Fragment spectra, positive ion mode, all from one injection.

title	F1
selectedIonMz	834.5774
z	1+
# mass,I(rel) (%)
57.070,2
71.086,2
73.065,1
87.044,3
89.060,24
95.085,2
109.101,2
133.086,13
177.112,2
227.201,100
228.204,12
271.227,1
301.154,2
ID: Likely CCCCCCCCCCCC(=O)OCCOCCOCCOCCOCCOCCOCCOCCOCCOCCOCCOCCOCCOCCO or a close isomer (C40H80O16, [M+NH4]+). Class: Fatty Acyls. (p = 0.75). Retention 5.3 min.
Assigned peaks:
- m/z 89.060 C4H9O2+
- m/z 227.201 C14H27O2+
Chance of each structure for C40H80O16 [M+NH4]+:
- CCCCCCCCCCCC(=O)OCCOCCOCCOCCOCCOCCOCCOCCOCCOCCOCCOCCOCCOCCO (75%)
- something else (25%)

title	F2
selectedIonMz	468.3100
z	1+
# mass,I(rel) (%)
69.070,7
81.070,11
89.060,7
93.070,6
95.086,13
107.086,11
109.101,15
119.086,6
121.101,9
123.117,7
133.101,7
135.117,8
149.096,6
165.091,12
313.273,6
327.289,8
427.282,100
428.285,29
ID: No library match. Candidate ion formulas, none certain: C29H42NO4+ (score 0.45, explains 92%). Small ions: 135.117 C10H15+, 123.117 C9H15+, 119.086 C9H11+, 109.101 C8H13+, 107.086 C8H11+, 95.086 C7H11+, 93.070 C7H9+, 89.060 C4H9O2+, 81.070 C6H9+, 69.070 C5H9+. Retention 5.3 min.

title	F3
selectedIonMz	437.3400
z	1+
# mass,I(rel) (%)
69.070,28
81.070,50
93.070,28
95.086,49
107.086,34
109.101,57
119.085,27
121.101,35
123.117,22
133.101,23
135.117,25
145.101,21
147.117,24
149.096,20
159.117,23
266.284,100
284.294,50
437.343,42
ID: Tentative composition C30H45O2+. (p = 0.83). Retention 5.2 min.
Assigned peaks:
- m/z 69.070 C5H9+
- m/z 81.070 C6H9+
- m/z 93.070 C7H9+
- m/z 95.086 C7H11+
- m/z 107.086 C8H11+
- m/z 109.101 C8H13+
- m/z 119.085 C9H11+
- m/z 123.117 C9H15+
- m/z 135.117 C10H15+
- m/z 145.101 C11H13+
- m/z 147.117 C11H15+
- m/z 149.096 C10H13O+
- m/z 159.117 C12H15+
- m/z 437.343 C30H45O2+ precursor

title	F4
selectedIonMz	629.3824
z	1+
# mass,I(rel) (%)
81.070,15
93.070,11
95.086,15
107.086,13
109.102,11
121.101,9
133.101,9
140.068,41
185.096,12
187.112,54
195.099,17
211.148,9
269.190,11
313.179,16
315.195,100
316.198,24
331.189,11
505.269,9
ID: Tentative composition C40H53O6+. (p = 0.81). Retention 5.1 min.
Assigned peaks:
- m/z 81.070 C6H9+
- m/z 93.070 C7H9+
- m/z 95.086 C7H11+
- m/z 107.086 C8H11+
- m/z 109.102 C8H13+
- m/z 185.096 C13H13O+
- m/z 187.112 C13H15O+
- m/z 211.148 C16H19+
- m/z 269.190 C19H25O+
- m/z 313.179 C20H25O3+
- m/z 315.195 C20H27O3+
- m/z 331.189 C20H27O4+

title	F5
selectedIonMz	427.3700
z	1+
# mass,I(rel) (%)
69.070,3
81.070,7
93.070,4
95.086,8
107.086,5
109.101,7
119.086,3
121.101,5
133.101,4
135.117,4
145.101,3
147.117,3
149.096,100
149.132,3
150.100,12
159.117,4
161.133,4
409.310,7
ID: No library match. No formula scored well. Small ions: 109.101 C8H13+, 95.086 C7H11+, 81.070 C6H9+. Retention 5.1 min.

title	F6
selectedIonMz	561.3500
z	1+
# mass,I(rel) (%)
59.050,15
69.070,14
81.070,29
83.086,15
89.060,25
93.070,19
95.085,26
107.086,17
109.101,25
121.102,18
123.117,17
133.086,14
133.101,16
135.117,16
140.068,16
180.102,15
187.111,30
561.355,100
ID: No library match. Candidate ion formulas, none certain: C26H49N4O9+ (score 0.09, explains 100%). Small ions: 135.117 C10H15+, 123.117 C9H15+, 109.101 C8H13+, 107.086 C8H11+, 95.085 C7H11+, 93.070 C7H9+, 89.060 C4H9O2+, 83.086 C6H11+, 81.070 C6H9+, 69.070 C5H9+, 59.050 C3H7O+. Often a marker: 89.060 (polyethylene glycol unit); isomers are possible. Retention 5.1 min.

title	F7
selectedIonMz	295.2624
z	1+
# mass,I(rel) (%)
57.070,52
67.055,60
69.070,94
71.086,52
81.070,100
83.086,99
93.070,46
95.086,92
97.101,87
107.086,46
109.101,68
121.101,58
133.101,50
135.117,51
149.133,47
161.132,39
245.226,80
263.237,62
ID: Tentatively the lipid FA 18:1;O methyl ester (C19H36O3, [M+H-H2O]+). (p = 0.66). Retention 5.2 min.
Assigned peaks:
- m/z 57.070 C4H9+
- m/z 67.055 C5H7+
- m/z 69.070 C5H9+
- m/z 71.086 C5H11+
- m/z 81.070 C6H9+
- m/z 83.086 C6H11+
- m/z 93.070 C7H9+
- m/z 95.086 C7H11+
- m/z 97.101 C7H13+ loss of C12H22O2
- m/z 107.086 C8H11+ loss of C11H24O2
- m/z 109.101 C8H13+ loss of C11H22O2
- m/z 135.117 C10H15+ loss of C9H20O2
- m/z 149.133 C11H17+ loss of C8H18O2
- m/z 161.132 C12H17+ loss of C7H18O2
- m/z 245.226 C18H29+ loss of CH6O2
- m/z 263.237 C18H31O+ loss of CH4O

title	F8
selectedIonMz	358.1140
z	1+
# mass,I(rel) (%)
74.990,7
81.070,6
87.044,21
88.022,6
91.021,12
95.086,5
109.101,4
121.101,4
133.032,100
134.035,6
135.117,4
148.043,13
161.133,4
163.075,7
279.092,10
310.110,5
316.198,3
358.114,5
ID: Tentative composition C16H24NO4S2+. (p = 0.54). Retention 5.1 min.
Assigned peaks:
- m/z 74.990 C2H3OS+
- m/z 81.070 C6H9+
- m/z 87.044 C4H7O2+
- m/z 88.022 C3H6NS+
- m/z 91.021 C3H7OS+
- m/z 95.086 C7H11+
- m/z 133.032 C5H9O2S+
- m/z 135.117 C10H15+
- m/z 148.043 C5H10NO2S+
- m/z 161.133 C12H17+ loss of C4H7NO4S2
- m/z 163.075 C10H11O2+ loss of C6H13NO2S2
- m/z 279.092 C14H17NO3S+•
- m/z 310.110 C15H20NO4S+ loss of CH4S
- m/z 358.114 C16H24NO4S2+ precursor

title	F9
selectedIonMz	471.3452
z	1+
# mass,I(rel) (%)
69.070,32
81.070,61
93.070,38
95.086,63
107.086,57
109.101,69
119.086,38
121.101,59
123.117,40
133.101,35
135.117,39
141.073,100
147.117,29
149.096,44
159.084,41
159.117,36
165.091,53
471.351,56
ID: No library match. No formula scored well. Small ions: 159.117 C12H15+, 147.117 C11H15+, 135.117 C10H15+, 123.117 C9H15+, 119.086 C9H11+, 109.101 C8H13+, 107.086 C8H11+, 95.086 C7H11+, 93.070 C7H9+, 81.070 C6H9+, 69.070 C5H9+. Retention 5.2 min.

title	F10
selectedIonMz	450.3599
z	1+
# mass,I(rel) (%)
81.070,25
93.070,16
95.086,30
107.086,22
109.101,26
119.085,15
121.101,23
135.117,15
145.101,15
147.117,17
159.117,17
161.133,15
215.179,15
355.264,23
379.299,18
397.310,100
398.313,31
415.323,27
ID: C27H48NO4+; most likely C27H44O4 as [M+NH4]+. No structure assigned. Class: Steroids and steroid derivatives. (p = 0.87). Retention 5.2 min.
Assigned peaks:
- m/z 81.070 C6H9+
- m/z 93.070 C7H9+
- m/z 95.086 C7H11+
- m/z 107.086 C8H11+
- m/z 109.101 C8H13+
- m/z 119.085 C9H11+
- m/z 135.117 C10H15+
- m/z 145.101 C11H13+
- m/z 147.117 C11H15+
- m/z 159.117 C12H15+
- m/z 161.133 C12H17+
- m/z 215.179 C16H23+
- m/z 355.264 C24H35O2+ loss of C3H13NO2
- m/z 379.299 C27H39O+ loss of H9NO3
- m/z 397.310 C27H41O2+ loss of 2 H2O + NH3
- m/z 415.323 C27H43O3+ loss of H2O + NH3
Chance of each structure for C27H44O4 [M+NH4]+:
- 3beta,7alpha-Dihydroxy-5-cholestenoate, CC(CCCC(C)C1CCC2C3C(O)C=C4CC(O)CCC4(C)C3CCC12C)C(=O)O (17%)
- CC(CCCC(C)C1CCC2C3=CCC4CC(O)CCC4(C)C3CC(O)C21C)C(=O)O (in silico) (3%)
- something else (80%)

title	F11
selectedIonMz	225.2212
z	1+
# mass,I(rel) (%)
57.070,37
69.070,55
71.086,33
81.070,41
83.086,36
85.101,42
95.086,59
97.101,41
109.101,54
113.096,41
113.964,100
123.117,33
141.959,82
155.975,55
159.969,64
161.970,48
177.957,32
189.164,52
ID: Tentative composition C15H29O+. Retention 5.2 min.

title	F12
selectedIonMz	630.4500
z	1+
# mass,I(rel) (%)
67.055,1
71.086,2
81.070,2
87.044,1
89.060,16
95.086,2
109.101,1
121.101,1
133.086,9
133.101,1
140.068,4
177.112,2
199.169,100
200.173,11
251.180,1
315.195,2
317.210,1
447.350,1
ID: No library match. Candidate ion formulas, none certain: C41H60NO4+ (score 0.12, explains 86%). Small ions: 89.060 C4H9O2+. Often a marker: 89.060 (polyethylene glycol unit); isomers are possible. Retention 5.1 min.

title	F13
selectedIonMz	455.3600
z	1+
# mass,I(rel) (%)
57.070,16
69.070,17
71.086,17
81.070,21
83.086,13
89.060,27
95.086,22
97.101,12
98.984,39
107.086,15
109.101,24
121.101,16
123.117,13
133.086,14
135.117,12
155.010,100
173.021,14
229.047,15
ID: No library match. No formula scored well. Small ions: 135.117 C10H15+, 123.117 C9H15+, 109.101 C8H13+, 107.086 C8H11+, 97.101 C7H13+, 95.086 C7H11+, 89.060 C4H9O2+, 83.086 C6H11+, 81.070 C6H9+, 71.086 C5H11+, 69.070 C5H9+, 57.070 C4H9+. Often a marker: 89.060 (polyethylene glycol unit); isomers are possible. Retention 5.3 min.

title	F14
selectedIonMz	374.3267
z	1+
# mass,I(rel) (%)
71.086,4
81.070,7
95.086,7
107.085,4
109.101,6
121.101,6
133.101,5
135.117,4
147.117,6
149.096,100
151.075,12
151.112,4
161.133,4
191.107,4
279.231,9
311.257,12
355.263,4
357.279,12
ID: Tentative composition C21H44NO4+. A better scan would help confirm this. (p = 0.73). Retention 5.3 min.
Assigned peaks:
- m/z 71.086 C5H11+
- m/z 81.070 C6H9+
- m/z 95.086 C7H11+
- m/z 107.085 C8H11+
- m/z 109.101 C8H13+
- m/z 135.117 C10H15+
- m/z 147.117 C11H15+
- m/z 149.096 C10H13O+
- m/z 151.075 C9H11O2+
- m/z 151.112 C10H15O+
- m/z 161.133 C12H17+
- m/z 279.231 C18H31O2+ loss of C3H13NO2
- m/z 311.257 C19H35O3+ loss of C2H9NO

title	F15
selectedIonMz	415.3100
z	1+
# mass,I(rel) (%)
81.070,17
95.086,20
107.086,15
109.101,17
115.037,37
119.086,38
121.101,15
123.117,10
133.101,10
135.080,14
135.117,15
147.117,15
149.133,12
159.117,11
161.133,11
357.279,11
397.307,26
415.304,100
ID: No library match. No formula scored well. Small ions: 161.133 C12H17+, 159.117 C12H15+, 149.133 C11H17+, 147.117 C11H15+, 135.117 C10H15+, 123.117 C9H15+, 119.086 C9H11+, 109.101 C8H13+, 107.086 C8H11+, 95.086 C7H11+, 81.070 C6H9+. Retention 5.2 min.

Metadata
Sample origin: Rattus norvegicus
Instrument: Q Exactive
Study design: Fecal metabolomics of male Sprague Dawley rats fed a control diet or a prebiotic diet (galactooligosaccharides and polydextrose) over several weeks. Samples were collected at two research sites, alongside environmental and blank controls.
Run details: material: feces
Project: ONR RatStudy
Tags: Sleep Deprivation
Accession: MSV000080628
